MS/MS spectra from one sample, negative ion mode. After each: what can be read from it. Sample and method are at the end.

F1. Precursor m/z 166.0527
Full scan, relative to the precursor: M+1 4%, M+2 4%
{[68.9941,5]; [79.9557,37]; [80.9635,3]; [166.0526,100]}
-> Reads as inorganic or metal-containing ion. This scan alone may not settle the call. Observed at 203 s. Collision energy 35.

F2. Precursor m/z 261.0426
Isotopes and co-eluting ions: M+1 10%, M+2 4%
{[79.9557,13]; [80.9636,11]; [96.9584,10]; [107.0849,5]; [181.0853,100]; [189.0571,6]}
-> Ion formula probably C10H13O6S-. Observed at 210 s. Collision energy 35.

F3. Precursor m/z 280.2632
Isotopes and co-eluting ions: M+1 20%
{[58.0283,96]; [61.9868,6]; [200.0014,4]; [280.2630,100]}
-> The ion is C18H34NO-. Observed at 213 s. Collision energy 35.

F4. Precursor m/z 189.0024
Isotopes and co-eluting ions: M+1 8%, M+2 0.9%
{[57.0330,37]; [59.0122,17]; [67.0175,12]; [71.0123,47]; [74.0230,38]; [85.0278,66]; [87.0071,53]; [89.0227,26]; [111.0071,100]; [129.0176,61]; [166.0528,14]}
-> Likely formula C6H6O7 ([M-H]-, ion C6H5O7-). Much of the strong signal is not assigned to this ion. Observed at 217 s. Collision energy 35.

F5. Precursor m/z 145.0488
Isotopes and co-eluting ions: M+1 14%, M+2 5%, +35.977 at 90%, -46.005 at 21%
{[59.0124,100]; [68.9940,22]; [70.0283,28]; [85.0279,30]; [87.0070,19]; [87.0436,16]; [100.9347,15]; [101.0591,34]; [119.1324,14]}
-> Precursor loses CO2 to 101.0591, C2H4O2 to 85.0279. Observed at 217 s. Collision energy 40.

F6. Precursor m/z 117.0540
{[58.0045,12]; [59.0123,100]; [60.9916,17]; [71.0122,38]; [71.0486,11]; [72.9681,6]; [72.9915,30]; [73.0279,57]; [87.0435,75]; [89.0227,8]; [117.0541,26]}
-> Precursor loses CH2O to 87.0435, C2H6O to 71.0122. The spectrum may be mixed. Observed at 220 s. Collision energy 35.

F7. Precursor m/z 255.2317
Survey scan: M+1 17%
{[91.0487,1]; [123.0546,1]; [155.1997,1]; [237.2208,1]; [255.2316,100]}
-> Ion formula probably C16H31O2-. Observed at 223 s. Collision energy 35.

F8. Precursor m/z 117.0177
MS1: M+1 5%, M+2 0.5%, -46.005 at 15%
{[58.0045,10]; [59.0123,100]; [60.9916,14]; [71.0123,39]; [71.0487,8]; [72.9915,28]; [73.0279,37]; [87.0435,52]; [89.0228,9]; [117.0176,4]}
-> Precursor loses CO2 to 73.0279, CH2O2 to 71.0123. Observed at 223 s. Collision energy 35.

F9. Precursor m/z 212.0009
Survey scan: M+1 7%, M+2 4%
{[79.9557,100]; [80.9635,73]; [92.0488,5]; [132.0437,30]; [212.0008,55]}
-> The ion is C8H6NO4S-. This scan alone may not settle the call. Much of the strong signal is not assigned to this ion. Observed at 226 s. Collision energy 35.

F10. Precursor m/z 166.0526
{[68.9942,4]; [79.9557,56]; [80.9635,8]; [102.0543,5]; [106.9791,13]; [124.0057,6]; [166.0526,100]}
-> Reads as inorganic or metal-containing ion. This scan alone may not settle the call. The spectrum may be mixed. Observed at 226 s. Collision energy 35.

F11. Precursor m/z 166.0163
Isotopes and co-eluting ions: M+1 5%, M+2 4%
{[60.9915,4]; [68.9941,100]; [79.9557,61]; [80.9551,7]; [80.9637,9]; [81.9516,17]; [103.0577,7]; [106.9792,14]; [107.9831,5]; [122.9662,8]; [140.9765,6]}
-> Reads as inorganic or metal-containing ion. Observed at 229 s. Collision energy 35.

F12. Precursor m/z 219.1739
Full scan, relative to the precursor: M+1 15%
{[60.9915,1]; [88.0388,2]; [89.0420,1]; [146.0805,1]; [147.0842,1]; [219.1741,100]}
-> Ion formula probably C15H23O-. This spectrum alone may not be enough to confirm it. Observed at 230 s. Collision energy 35.

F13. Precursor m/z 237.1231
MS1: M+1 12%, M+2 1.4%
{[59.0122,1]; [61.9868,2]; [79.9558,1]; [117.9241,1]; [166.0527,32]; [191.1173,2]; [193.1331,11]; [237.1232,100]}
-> Ion formula probably C12H17N2O3-. This scan alone may not settle the call. Observed at 236 s. Collision energy 35.

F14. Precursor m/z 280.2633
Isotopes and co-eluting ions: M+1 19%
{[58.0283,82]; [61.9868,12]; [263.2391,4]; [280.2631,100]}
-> The ion is C18H34NO-. Observed at 239 s. Collision energy 35.

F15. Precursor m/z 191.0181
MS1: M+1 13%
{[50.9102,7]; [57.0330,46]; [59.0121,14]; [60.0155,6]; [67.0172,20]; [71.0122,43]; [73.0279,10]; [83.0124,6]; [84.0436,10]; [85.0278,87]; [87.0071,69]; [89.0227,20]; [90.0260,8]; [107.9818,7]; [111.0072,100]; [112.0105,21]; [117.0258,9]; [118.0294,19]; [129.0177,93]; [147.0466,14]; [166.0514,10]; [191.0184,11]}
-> Ion formula probably C6H7O7-. This scan alone may not settle the call. Much of the strong signal is not assigned to this ion. Observed at 242 s. Collision energy 35.

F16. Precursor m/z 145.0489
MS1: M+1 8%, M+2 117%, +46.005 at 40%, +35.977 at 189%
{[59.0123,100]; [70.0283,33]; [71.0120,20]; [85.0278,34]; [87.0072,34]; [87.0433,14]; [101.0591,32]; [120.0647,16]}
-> Precursor loses CO2 to 101.0591, C2H4O2 to 85.0278. Observed at 242 s. Collision energy 40.

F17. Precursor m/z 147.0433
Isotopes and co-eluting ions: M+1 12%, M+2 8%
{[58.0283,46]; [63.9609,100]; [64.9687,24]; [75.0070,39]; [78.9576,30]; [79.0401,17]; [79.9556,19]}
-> Ion formula probably C3H8N4OP-. May be an in-source fragment. Much of the strong signal is not assigned to this ion. Observed at 245 s. Collision energy 35.

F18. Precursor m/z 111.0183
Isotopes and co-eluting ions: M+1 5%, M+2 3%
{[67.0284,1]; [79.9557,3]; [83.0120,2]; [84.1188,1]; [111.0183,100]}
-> Reads as inorganic or metal-containing ion. This scan alone may not settle the call. Observed at 245 s. Collision energy 35.

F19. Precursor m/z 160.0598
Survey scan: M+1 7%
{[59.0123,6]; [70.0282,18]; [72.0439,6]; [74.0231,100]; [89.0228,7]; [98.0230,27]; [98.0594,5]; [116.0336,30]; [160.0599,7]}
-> The ion is C6H10NO4-. Much of the strong signal is not assigned to this ion. Observed at 245 s. Collision energy 35.

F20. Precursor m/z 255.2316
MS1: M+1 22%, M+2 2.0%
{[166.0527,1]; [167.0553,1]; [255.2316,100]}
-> Ion formula probably C16H31O2-. This scan alone may not settle the call. Observed at 248 s. Collision energy 35.

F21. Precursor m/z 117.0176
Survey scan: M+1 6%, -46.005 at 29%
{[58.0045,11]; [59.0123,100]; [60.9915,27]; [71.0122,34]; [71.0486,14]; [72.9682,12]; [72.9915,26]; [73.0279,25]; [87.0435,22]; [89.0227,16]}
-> Precursor loses CO to 89.0227, CO2 to 73.0279, CH2O2 to 71.0122. Observed at 248 s. Collision energy 35.

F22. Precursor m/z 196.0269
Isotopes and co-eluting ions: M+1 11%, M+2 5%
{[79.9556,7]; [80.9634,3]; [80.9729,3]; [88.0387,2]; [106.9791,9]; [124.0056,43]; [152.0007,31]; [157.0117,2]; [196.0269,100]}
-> Likely formula C5H11NO5S ([M-H]-, ion C5H10NO5S-). Observed at 251 s. Collision energy 35.

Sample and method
Organism or sample type: Mus musculus
Mass spectrometer: Thermo Q Exactive Orbitrap
Health: normal pregnancy (euglycemic)
Material: maternal serum
Treatment: 13C-glucose infusion of dam for 3 hours
Genotype: wild type dam
Time: embryonic day 15
Data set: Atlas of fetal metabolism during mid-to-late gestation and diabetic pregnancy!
